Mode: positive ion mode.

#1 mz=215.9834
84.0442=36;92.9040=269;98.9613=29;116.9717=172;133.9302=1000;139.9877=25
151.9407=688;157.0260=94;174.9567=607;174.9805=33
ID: Likely inorganic or metal-containing ion. Confidence 0.80. Eluted at 5.7 min.

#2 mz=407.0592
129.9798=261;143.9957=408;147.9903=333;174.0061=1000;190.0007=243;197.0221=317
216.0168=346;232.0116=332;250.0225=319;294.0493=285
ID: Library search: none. Candidate ion formulas, none certain: C12H16N4O10P+, score 0.15. Eluted at 5.9 min.

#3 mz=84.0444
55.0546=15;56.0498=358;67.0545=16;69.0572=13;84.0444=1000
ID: Ion C4H6NO+, likely [M+H]+ of C4H5NO; structure open. Confidence 0.80. Eluted at 5.9 min.
Peak formulas, by exact mass: 84.0444 precursor; 56.0498 C3H6N+ (loss of CO)

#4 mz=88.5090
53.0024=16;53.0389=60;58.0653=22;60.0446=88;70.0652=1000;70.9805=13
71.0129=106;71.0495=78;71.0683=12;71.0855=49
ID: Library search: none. No formula scored well. Eluted at 6.0 min.

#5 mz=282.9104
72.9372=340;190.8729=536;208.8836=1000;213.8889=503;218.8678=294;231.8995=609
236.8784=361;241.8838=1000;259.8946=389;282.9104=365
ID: Likely inorganic or metal-containing ion. Confidence 0.80. Eluted at 6.0 min.

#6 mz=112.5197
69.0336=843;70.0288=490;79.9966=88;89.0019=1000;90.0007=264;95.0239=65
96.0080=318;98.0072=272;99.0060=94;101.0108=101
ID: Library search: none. No formula scored well. Eluted at 6.0 min.

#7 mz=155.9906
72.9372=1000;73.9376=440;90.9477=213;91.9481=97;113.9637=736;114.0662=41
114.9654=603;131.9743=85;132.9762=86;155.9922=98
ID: Likely inorganic or metal-containing ion. Confidence 0.80. Eluted at 6.0 min.

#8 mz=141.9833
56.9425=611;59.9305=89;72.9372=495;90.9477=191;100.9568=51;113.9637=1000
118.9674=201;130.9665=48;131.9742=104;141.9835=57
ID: Likely inorganic or metal-containing ion. Confidence 0.80. Eluted at 6.1 min.

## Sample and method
Acquired on: Q Exactive
Study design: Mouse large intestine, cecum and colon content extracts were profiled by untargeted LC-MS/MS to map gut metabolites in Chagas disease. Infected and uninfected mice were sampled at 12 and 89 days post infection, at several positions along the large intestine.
Run type: blank
Method: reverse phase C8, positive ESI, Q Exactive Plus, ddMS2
Data set: Mice GIMap Large-Intestine Positive
